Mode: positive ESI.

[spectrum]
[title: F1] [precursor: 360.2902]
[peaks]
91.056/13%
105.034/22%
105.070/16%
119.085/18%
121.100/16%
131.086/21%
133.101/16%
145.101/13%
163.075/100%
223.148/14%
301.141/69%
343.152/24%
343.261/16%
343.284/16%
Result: Low-mass fragments fit 145.101 C11H13+, 133.101 C10H13+, 131.086 C10H11+, 121.100 C9H13+, 119.085 C9H11+, 105.070 C8H9+. Observed at 3.8 min.

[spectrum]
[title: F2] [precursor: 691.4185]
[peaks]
301.141/33% C16H22NaO4+
413.266/100%
691.416/40% C40H60NaO8+ precursor
Result: Best ion formula, uncertain: C40H60NaO8+. Confidence 0.84. Observed at 3.9 min.

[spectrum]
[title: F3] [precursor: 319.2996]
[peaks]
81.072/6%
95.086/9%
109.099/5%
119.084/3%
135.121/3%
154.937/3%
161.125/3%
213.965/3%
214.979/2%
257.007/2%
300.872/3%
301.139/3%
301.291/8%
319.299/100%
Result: Tentatively the lipid FA 22:2 (C22H40O2, [M+H-H2O]+). Observed at 3.9 min.

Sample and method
Organism or sample type: Mus musculus
Time: 24 weeks of age
Material: sciatic nerve
Treatment: high-fat diet
Strain: C57BL/6
Data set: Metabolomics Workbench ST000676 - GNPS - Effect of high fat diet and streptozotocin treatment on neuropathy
